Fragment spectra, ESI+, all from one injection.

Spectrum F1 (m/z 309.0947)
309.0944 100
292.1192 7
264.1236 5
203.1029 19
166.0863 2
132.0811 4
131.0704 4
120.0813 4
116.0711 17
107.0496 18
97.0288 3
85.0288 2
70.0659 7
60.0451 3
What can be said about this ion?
Small ions: 132.0811 C9H10N+, 131.0704 C6H11O3+, 120.0813 C8H10N+, 116.0711 C5H10NO2+, 107.0496 C7H7O+, 97.0288 C5H5O2+, 85.0288 C4H5O2+, 60.0451 C2H6NO+. No formula scored well. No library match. RT = 1.6 min

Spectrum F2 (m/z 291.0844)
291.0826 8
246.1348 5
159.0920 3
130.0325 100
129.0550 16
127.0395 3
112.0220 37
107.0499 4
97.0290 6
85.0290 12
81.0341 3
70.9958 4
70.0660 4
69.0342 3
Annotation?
Composition C13H16NaO6+; not identified further. Another ion of the same compound would help confirm this. Some main peaks are unassigned, so the spectrum may be mixed. RT = 1.7 min

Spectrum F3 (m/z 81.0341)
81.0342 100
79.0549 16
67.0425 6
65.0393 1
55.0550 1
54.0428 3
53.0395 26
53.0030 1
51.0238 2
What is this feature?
Best ion formula, uncertain: C5H5O+. (p = 0.75). RT = 1.7 min.
Peaks:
81.0342: C5H5O+ (precursor)
53.0395: C4H5+ loss of CO
51.0238: C4H3+ loss of CH2O

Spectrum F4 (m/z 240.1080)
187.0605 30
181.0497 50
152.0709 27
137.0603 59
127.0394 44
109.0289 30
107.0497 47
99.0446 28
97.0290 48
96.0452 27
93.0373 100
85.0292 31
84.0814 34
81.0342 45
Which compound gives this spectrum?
Small ions: 96.0452 C5H6NO+, 85.0292 C4H5O2+, 81.0342 C5H5O+. No formula scored well. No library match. RT = 1.8 min

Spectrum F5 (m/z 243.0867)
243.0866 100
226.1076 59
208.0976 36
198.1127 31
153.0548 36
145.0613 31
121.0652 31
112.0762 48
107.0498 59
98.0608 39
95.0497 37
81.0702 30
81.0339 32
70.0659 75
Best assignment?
Mass differences fit C6H10O5 to 81.0339. Small ions: 153.0548 C8H9O3+, 121.0652 C8H9O+, 112.0762 C6H10NO+, 107.0498 C7H7O+, 98.0608 C5H8NO+, 95.0497 C6H7O+, 81.0702 C6H9+, 81.0339 C5H5O+. No formula scored well. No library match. RT = 1.8 min

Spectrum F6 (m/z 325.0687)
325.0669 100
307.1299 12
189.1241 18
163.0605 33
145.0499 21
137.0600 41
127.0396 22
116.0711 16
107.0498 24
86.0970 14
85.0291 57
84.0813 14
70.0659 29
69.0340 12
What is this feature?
Small ions: 163.0605 C6H11O5+, 145.0499 C6H9O4+, 127.0396 C6H7O3+, 116.0711 C5H10NO2+, 107.0498 C7H7O+, 86.0970 C5H12N+, 85.0291 C4H5O2+, 84.0813 C5H10N+, 70.0659 C4H8N+, 69.0340 C4H5O+. No formula scored well. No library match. RT = 1.8 min

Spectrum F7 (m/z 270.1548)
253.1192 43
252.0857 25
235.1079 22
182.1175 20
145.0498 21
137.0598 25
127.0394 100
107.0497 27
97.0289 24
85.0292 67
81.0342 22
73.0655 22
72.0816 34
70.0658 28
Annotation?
Best ion formula, uncertain: C10H24NO7+. Another ion of the same compound would help confirm this. (p = 0.87). RT = 1.8 min.
Peaks:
145.0498: C6H9O4+
137.0598: C8H9O2+
127.0394: C6H7O3+
107.0497: C7H7O+
97.0289: C5H5O2+
85.0292: C4H5O2+
81.0342: C5H5O+
73.0655: C4H9O+

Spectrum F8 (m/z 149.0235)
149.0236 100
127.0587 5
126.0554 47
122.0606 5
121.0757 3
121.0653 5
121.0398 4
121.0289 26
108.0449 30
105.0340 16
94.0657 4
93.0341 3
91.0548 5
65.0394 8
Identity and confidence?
Best ion formula, uncertain: C8H5O3+. Possibly formed in the source. RT = 1.9 min

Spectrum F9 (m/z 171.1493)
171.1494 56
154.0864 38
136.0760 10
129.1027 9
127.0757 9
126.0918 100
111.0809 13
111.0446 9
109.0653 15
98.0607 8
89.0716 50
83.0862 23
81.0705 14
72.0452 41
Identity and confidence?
Best ion formula, uncertain: C9H19N2O+. (p = 0.64). RT = 1.9 min.
Peaks:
171.1494: C9H19N2O+ (precursor)
129.1027: C6H13N2O+ loss of C3H6
126.0918: C7H12NO+ loss of C2H7N
111.0809: C7H11O+ loss of C2H8N2
98.0607: C5H8NO+ loss of C4H11N
89.0716: C3H9N2O+ loss of C6H10
83.0862: C6H11+ loss of C3H8N2O
81.0705: C6H9+ loss of C3H10N2O
72.0452: C3H6NO+ loss of C6H13N
Chance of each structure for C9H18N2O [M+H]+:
3-Cyclohexyl-1,1-dimethylurea, CN(C)C(=O)NC1CCCCC1 (10%)
something else (90%)

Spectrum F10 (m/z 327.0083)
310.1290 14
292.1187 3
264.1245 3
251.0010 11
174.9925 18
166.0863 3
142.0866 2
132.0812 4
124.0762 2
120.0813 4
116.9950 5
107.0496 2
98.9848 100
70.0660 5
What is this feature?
Best ion formula, uncertain: C9H19Cl3O4P+. The call may need more than this one scan. RT = 1.9 min

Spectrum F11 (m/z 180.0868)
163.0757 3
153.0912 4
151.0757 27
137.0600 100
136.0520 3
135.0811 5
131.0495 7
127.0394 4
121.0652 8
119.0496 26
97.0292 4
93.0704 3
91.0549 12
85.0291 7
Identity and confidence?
Composition C6H14NO5+; not identified further. This scan alone may not settle the call. Some main peaks are unassigned, so the spectrum may be mixed. RT = 1.9 min

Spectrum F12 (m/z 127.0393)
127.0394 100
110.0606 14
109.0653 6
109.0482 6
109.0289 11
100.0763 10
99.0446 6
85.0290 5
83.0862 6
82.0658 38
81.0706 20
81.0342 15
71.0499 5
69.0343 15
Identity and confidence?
Composition C6H7O3+; not identified further. RT = 2.0 min

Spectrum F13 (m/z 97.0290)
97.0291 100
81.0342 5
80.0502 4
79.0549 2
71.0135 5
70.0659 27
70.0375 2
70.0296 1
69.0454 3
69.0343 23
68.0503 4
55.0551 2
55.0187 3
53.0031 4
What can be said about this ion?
Mass differences fit CO to 69.0343. Small ions: 81.0342 C5H5O+. No formula scored well. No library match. RT = 2.0 min

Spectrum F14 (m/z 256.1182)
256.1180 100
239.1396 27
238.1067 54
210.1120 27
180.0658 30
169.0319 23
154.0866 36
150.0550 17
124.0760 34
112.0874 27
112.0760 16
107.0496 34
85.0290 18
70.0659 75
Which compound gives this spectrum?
Ion C12H18NO5+, likely [M+H]+ of C12H17NO5; structure open. (p = 0.82). RT = 2.0 min.
Peaks:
256.1180: C12H18NO5+ (precursor)
180.0658: C9H10NO3+ loss of C3H8O2
154.0866: C8H12NO2+
150.0550: C8H8NO2+
124.0760: C7H10NO+
112.0760: C6H10NO+
107.0496: C7H7O+
85.0290: C4H5O2+
70.0659: C4H8N+
Chance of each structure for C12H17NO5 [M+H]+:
Rubrobramide, CC(C)CC12NC(=O)C3(O)C(=O)CC(C)(OC13)O2 (37%)
C=CCOC(=O)N1CCCC1C(=O)CCC(=O)O (11%)
CCC(C)C12NC(=O)C3(O)C(=O)CC(C)(OC31)O2 (4%)
something else (48%)

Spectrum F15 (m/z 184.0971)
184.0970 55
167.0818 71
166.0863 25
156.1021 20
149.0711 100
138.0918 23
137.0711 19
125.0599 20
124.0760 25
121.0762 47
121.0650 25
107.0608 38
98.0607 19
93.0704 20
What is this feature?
Best ion formula, uncertain: C9H14NO3+. Another ion of the same compound would help confirm this. Some main peaks are unassigned, so the spectrum may be mixed. RT = 2.0 min

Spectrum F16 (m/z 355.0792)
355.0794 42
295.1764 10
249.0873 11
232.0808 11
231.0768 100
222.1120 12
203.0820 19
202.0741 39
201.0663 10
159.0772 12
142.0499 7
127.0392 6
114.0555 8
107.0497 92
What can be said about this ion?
Small ions: 159.0772 C6H11N2O3+, 127.0392 C6H7O3+, 114.0555 C5H8NO2+, 107.0497 C7H7O+. No formula scored well. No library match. RT = 2.0 min

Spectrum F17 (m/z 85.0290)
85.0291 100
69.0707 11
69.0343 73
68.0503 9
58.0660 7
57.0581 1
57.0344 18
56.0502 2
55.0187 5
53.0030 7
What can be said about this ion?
Best ion formula, uncertain: C4H5O2+. RT = 2.1 min

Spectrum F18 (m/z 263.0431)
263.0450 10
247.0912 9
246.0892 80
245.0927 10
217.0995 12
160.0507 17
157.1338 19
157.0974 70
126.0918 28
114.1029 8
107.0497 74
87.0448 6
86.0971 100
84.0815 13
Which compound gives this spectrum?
Best ion formula, uncertain: C10H12KN2O4+. Another ion of the same compound would help confirm this. RT = 2.1 min

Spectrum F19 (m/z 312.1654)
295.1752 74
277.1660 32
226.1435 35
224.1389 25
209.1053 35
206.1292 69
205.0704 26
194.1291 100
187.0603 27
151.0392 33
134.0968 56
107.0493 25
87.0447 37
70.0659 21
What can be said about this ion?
Best ion formula, uncertain: C12H26NO8+. The call may need more than this one scan. RT = 2.1 min

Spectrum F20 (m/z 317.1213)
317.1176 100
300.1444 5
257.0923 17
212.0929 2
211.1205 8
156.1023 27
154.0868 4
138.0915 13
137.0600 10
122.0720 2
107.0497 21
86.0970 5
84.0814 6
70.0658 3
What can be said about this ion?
Small ions: 156.1023 C8H14NO2+, 154.0868 C8H12NO2+, 138.0915 C8H12NO+, 122.0720 C6H8N3+, 107.0497 C7H7O+, 86.0970 C5H12N+, 84.0814 C5H10N+, 70.0658 C4H8N+. No formula scored well. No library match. RT = 2.1 min

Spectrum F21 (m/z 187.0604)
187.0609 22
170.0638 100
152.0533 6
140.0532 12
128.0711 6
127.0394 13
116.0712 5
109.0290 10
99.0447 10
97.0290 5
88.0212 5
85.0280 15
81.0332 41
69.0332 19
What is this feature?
Best ion formula, uncertain: C8H11O5+. Some main peaks are unassigned, so the spectrum may be mixed. RT = 2.2 min

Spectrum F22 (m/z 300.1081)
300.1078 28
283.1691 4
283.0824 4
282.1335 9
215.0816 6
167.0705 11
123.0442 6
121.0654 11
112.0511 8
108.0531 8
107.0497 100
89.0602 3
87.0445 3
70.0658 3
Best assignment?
Best ion formula, uncertain: C13H18NO7+. (p = 0.81). RT = 2.2 min.
Peaks:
300.1078: C13H18NO7+ (precursor)
283.0824: C13H15O7+ loss of NH3
167.0705: C9H11O3+
123.0442: C7H7O2+
121.0654: C8H9O+
107.0497: C7H7O+

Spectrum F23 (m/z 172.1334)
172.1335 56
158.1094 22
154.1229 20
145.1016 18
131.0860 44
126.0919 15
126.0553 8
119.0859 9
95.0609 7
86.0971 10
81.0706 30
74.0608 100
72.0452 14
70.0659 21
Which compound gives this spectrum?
Ion C9H18NO2+, likely [M+H]+ of C9H17NO2; structure open. (p = 0.74). RT = 2.2 min.
Peaks:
172.1335: C9H18NO2+ (precursor)
154.1229: C9H16NO+ loss of H2O
126.0919: C7H12NO+ loss of C2H6O
119.0859: C9H11+ loss of 2 H2O + NH3
86.0971: C5H12N+ loss of C4H6O2
81.0706: C6H9+ loss of C3H9NO2
74.0608: C3H8NO+ loss of C6H10O
72.0452: C3H6NO+
70.0659: C4H8N+

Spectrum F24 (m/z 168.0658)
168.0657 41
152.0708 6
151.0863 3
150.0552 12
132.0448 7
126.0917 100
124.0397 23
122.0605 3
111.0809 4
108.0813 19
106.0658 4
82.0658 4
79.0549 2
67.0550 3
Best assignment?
Ion C8H10NO3+, likely [M+H]+ of C8H9NO3; structure open. Some main peaks are unassigned, so the spectrum may be mixed. RT = 2.3 min

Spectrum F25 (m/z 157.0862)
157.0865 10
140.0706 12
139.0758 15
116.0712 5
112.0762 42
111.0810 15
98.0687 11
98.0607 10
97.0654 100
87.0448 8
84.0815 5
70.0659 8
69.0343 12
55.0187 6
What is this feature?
Ion C8H13O3+, likely [M+H]+ of C8H12O3; structure open. (p = 0.83). RT = 2.3 min.
Peaks:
157.0865: C8H13O3+ (precursor)
139.0758: C8H11O2+ loss of H2O
111.0810: C7H11O+ loss of CH2O2
97.0654: C6H9O+ loss of C2H4O2
87.0448: C4H7O2+ loss of C4H6O
69.0343: C4H5O+ loss of C4H8O2
55.0187: C3H3O+
Chance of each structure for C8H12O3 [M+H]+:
6-(2-oxopropyl)oxan-2-one, CC(=O)CC1CCCC(=O)O1 (13%)
5-butanoyloxolan-2-one, CCCC(=O)C1CCC(=O)O1 (8%)
3-(3-oxobutyl)oxolan-2-one, CC(=O)CCC1CCOC1=O (4%)
something else (75%)

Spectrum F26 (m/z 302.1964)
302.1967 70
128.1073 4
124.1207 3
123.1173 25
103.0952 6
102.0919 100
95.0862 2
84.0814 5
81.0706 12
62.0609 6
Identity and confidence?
Tentatively CC1(C)CC(OC(=O)CCC(=O)O)CC(C)(C)N1CCO or a related isomer (C15H27NO5, [M+H]+). (p = 0.52). RT = 2.3 min.
Peaks:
302.1967: C15H28NO5+ (precursor)
128.1073: C7H14NO+
123.1173: C9H15+
102.0919: C5H12NO+
84.0814: C5H10N+
81.0706: C6H9+
62.0609: C2H8NO+
Chance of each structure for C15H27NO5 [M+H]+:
CC1(C)CC(OC(=O)CCC(=O)O)CC(C)(C)N1CCO (38%)
CC1(C)CC(O)CC(C)(C)N1CCOC(=O)CCC(=O)O (5%)
CCON1C(C)(C)CC(OC(=O)CCC(=O)O)CC1(C)C (4%)
CC(O)N1C(C)(C)CC(OC(=O)CCC(=O)O)CC1(C)C (3%)
something else (50%)

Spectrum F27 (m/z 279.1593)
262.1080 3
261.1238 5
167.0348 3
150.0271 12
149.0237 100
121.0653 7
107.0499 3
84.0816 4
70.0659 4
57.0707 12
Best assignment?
Ion C16H23O4+, likely [M+H]+ of C16H22O4; structure open. Likely class: Benzene and substituted derivatives. (p = 0.97). RT = 2.3 min.
Peaks:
149.0237: C8H5O3+
121.0653: C8H9O+
57.0707: C4H9+
Chance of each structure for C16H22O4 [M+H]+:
Dibutyl phthalate, CCCCOC(=O)c1ccccc1C(=O)OCCCC (30%)
Diisobutyl phthalate, CC(C)COC(=O)c1ccccc1C(=O)OCC(C)C (9%)
something else (61%)

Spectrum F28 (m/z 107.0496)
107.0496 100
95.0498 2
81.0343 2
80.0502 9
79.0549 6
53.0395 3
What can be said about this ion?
Composition C7H7O+; not identified further. Possibly formed in the source. (p = 0.98). RT = 2.4 min.
Peaks:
107.0496: C7H7O+ (precursor)
81.0343: C5H5O+ loss of C2H2
79.0549: C6H7+ loss of CO
53.0395: C4H5+ loss of C3H2O

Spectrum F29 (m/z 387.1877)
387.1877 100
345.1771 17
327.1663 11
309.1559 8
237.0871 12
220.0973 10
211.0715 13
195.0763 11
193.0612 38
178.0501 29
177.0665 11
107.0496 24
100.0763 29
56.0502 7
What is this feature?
Ion C16H27N4O7+, likely [M+H]+ of C16H26N4O7; structure open. (p = 0.76). RT = 2.4 min.
Peaks:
387.1877: C16H27N4O7+ (precursor)
237.0871: C11H13N2O4+
220.0973: C12H14NO3+
211.0715: C9H11N2O4+
195.0763: C9H11N2O3+
193.0612: C9H9N2O3+
178.0501: C9H8NO3+
177.0665: C9H9N2O2+
107.0496: C7H7O+
100.0763: C5H10NO+
56.0502: C3H6N+

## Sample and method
Organism or sample type: Cyrtopodium glutiniferum
Instrument: Q Exactive Plus
Preparation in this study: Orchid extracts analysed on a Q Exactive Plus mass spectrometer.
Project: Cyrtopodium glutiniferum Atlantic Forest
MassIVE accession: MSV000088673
